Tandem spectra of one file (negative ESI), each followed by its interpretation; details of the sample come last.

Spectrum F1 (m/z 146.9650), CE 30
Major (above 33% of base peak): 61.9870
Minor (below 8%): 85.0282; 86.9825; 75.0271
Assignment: Reads as inorganic or metal-containing ion. This scan alone may not settle the call. Estimated probability 0.76. tR 431 s.

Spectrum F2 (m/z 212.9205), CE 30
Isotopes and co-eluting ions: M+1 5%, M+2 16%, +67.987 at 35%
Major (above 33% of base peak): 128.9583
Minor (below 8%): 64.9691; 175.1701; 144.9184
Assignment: Reads as inorganic or metal-containing ion. Estimated probability 0.65. tR 423 s.

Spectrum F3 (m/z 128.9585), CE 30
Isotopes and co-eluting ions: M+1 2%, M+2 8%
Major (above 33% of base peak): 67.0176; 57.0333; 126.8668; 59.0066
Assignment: Best ion formula, uncertain: C3HN2S2-. Some main peaks are unassigned, so the spectrum may be mixed. tR 430 s.

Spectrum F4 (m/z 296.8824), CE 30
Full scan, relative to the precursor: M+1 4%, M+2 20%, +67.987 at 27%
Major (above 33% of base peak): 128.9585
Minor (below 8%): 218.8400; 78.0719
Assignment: Reads as inorganic or metal-containing ion. Estimated probability 0.65. tR 427 s.

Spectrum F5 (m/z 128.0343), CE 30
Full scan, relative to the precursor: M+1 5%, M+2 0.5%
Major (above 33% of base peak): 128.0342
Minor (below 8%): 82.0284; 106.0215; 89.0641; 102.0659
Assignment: Ion formula C5H6NO3-; adduct and structure open. This scan alone may not settle the call. tR 429 s.

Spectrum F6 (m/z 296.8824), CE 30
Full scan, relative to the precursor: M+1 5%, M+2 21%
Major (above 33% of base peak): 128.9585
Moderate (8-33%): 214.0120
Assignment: Reads as inorganic or metal-containing ion. Estimated probability 0.65. tR 421 s.

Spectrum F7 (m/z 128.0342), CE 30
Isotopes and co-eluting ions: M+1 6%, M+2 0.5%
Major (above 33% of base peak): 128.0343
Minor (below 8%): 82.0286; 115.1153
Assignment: Best ion formula, uncertain: C5H6NO3-. This scan alone may not settle the call. Estimated probability 0.88. tR 422 s.
Assigned peaks: 128.0343 C5H6NO3- precursor; 82.0286 C4H4NO- (loss of CH2O2)

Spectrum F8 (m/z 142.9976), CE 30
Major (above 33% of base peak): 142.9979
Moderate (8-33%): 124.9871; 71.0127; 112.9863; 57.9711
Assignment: Best ion formula, uncertain: C5H3O5-. Estimated probability 0.71. tR 416 s.
Assigned peaks: 142.9979 C5H3O5- precursor; 112.9863 C4HO4- (loss of CH2O); 71.0127 C3H3O2- (loss of C2O3)

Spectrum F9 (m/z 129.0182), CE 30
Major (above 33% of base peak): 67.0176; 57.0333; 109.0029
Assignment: Best ion formula, uncertain: C5H5O4-. Estimated probability 0.80. The spectrum may be mixed. tR 425 s.
Assigned peaks: 67.0176 C4H3O- (loss of CH2O3); 57.0333 C3H5O- (loss of C2O3)

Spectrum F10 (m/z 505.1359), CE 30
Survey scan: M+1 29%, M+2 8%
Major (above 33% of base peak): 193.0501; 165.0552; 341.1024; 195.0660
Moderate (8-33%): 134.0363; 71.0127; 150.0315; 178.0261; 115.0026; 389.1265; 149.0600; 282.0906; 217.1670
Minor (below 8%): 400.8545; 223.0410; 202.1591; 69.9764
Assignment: [M-H]- of C24H26O12; best candidate, uncertain: Feruloylmalate(4-O-8)Coniferyl alcohol-2, COc1cc(C(O)C(CO)Oc2ccc(C=CC(=O)OC(CC(=O)O)C(=O)O)cc2OC)ccc1O. Estimated probability 0.64. tR 416 s.
Assigned peaks: 341.1024 C19H17O6-; 193.0501 C10H9O4-; 178.0261 C9H6O4-•; 165.0552 C9H9O3-; 150.0315 C8H6O3-•; 149.0600 C9H9O2-; 134.0363 C8H6O2-•; 115.0026 C4H3O4-; 71.0127 C3H3O2-
Structure candidates for C24H26O12 [M-H]-, most likely first: Feruloylmalate(4-O-8)Coniferyl alcohol-2, COc1cc(C(O)C(CO)Oc2ccc(C=CC(=O)OC(CC(=O)O)C(=O)O)cc2OC)ccc1O (0.64); not listed (0.36)

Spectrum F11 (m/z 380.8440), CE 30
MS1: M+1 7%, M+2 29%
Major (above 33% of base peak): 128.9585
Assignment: Reads as inorganic or metal-containing ion. Estimated probability 0.65. tR 421 s.

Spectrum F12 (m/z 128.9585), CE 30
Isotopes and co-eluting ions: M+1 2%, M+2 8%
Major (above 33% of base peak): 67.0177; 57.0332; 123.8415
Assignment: Best ion formula, uncertain: C3HN2S2-. tR 426 s.

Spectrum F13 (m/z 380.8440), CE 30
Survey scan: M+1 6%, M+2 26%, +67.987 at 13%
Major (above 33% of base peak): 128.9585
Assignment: Reads as inorganic or metal-containing ion. Estimated probability 0.65. tR 424 s.

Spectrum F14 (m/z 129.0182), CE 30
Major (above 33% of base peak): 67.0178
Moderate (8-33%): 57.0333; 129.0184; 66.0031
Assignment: Ion formula C5H5O4-; adduct and structure open. This scan alone may not settle the call. Estimated probability 0.96. The spectrum may be mixed. tR 428 s.
Assigned peaks: 129.0184 C5H5O4- precursor; 67.0178 C4H3O- (loss of CH2O3); 57.0333 C3H5O- (loss of C2O3)

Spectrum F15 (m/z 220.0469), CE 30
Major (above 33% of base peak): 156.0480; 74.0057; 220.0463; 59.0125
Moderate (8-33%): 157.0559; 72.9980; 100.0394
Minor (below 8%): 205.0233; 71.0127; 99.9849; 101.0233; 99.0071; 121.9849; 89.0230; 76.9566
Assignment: Best ion formula, uncertain: C8H14NO2S2-. Estimated probability 0.60. tR 421 s.
Assigned peaks: 220.0463 C8H14NO2S2- precursor; 156.0480 C7H10NOS- (loss of CH4OS); 100.0394 C4H6NO2-; 99.9849 C3H2NOS-; 74.0057 C2H4NS-; 71.0127 C3H3O2-; 59.0125 C2H3O2-

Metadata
Source: Arabidopsis thaliana
Instrument: Thermo Q Exactive HF hybrid Orbitrap
Run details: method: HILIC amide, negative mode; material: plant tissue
Data set: Arabidopsis Nit1 knockout metabolomics
